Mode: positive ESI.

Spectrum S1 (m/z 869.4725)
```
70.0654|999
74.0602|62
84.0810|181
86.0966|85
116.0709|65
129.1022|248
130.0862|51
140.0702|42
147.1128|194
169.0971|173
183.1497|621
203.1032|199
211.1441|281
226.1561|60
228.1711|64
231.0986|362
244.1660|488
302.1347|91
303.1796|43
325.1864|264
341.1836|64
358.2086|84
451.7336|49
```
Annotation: [M+H]+ of C38H64N10O13; a weak lead is CC(C)CC(NC(=O)C1CCCN1C(=O)C(C)NC(=O)C(CCC(=O)O)NC(=O)C(N)C(C)O)C(=O)NC(CC(N)=O)C(=O)N1CCCC1C(=O)NC(CCCCN)C(=O)O or something close to it. Confidence 0.50. RT = 1.3 min.
Chance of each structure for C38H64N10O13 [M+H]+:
  18% CC(C)CC(NC(=O)C1CCCN1C(=O)C(C)NC(=O)C(CCC(=O)O)NC(=O)C(N)C(C)O)C(=O)NC(CC(N)=O)C(=O)N1CCCC1C(=O)NC(CCCCN)C(=O)O
  3% CCC(C)C(NC(=O)C1CCCN1C(=O)C(C)NC(=O)C(CCC(=O)O)NC(=O)C(N)C(C)O)C(=O)NC(CC(N)=O)C(=O)N1CCCC1C(=O)NC(CCCCN)C(=O)O (in silico)
  79% something else

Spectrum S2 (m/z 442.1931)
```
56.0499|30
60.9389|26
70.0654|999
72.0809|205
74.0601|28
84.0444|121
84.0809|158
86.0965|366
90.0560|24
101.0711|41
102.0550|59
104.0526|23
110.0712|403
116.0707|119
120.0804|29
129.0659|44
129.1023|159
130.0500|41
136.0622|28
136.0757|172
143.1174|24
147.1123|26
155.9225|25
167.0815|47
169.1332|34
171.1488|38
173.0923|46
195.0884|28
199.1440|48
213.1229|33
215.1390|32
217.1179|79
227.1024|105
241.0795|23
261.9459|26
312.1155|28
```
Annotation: By mass alone: 136.0757 C8H10NO+, 110.0712 C5H8N3+, 86.0965 C5H12N+, 72.0809 C4H10N+, 70.0654 C4H8N+. Candidate ion formulas, none certain: C18H28N5O8+, score 0.37. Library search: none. RT = 1.3 min

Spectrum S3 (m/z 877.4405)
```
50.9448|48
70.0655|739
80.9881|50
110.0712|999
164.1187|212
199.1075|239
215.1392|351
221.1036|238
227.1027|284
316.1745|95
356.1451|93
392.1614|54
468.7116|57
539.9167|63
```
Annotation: By mass alone: 110.0712 C5H8N3+, 70.0655 C4H8N+. No confident formula. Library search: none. RT = 1.4 min

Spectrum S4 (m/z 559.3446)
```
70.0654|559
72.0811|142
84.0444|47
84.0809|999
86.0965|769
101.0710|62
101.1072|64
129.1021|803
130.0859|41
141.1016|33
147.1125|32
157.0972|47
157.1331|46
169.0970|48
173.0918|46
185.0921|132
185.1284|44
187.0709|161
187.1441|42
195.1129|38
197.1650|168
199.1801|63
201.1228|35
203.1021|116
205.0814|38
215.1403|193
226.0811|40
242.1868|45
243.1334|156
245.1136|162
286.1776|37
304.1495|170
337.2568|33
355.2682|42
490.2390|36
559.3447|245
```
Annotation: Best ion formula, uncertain: C25H47N6O8+. Confidence 0.58. RT = 1.4 min

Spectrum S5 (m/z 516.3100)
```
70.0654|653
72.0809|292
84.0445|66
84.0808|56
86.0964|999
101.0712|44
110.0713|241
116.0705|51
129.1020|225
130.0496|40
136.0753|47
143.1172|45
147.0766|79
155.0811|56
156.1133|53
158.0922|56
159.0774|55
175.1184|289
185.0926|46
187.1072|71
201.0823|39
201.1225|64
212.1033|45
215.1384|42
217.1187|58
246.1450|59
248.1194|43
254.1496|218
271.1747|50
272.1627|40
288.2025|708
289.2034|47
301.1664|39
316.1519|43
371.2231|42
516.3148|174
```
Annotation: By mass alone: 147.0766 C5H11N2O3+, 110.0713 C5H8N3+, 86.0964 C5H12N+, 72.0809 C4H10N+, 70.0654 C4H8N+. No confident formula. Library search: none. RT = 1.4 min

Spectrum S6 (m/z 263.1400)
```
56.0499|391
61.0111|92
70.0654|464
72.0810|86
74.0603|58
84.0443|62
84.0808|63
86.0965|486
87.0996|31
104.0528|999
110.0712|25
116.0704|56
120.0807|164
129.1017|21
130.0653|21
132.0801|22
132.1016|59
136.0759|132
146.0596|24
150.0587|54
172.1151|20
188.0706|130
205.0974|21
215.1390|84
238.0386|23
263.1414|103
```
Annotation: Best ion formula, uncertain: C14H19N2O3+. A better scan would help confirm this. Confidence 0.60. RT = 1.4 min.
Chance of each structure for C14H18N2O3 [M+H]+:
  12% Prolylyphenylalanine, O=C(O)C(Cc1ccccc1)NC(=O)C1CCCN1
  88% something else

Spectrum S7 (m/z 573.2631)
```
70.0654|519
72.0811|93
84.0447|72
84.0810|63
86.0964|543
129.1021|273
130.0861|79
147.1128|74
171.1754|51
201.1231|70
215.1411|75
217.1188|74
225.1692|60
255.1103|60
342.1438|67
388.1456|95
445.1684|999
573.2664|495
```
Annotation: C25H38N6NaO8+; most likely C25H38N6O8 as [M+Na]+. No structure assigned. Likely class: Polypeptides. Another ion of the same compound would help confirm this. Confidence 0.86. RT = 1.4 min

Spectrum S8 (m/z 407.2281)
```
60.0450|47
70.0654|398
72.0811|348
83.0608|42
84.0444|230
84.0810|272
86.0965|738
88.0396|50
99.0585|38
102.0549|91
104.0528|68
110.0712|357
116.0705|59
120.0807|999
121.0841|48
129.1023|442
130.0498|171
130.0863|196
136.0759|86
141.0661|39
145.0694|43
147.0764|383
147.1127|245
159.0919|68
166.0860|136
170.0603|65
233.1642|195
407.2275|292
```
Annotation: C20H31N4O5+; most likely C20H30N4O5 as [M+H]+. No structure assigned. Confidence 0.90. RT = 1.4 min.
Chance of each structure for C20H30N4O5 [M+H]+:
  18% CC(=O)NC(C)C(=O)NC(Cc1ccccc1)C(=O)NC(CCCCN)C(=O)O (in silico)
  3% NCCCCC(NC(=O)C(Cc1ccccc1)NC(=O)C1CC(O)CN1)C(=O)O (in silico)
  79% something else

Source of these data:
Organism or sample type: Mus musculus
Mass spectrometer: Q Exactive
Preparation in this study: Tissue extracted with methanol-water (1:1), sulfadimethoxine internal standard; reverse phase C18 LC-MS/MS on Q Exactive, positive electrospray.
Material: ileum
Extract: methanol-water (1:1)
Method: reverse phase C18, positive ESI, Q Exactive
Data set: ABX 3D Mouse Plates 1-16
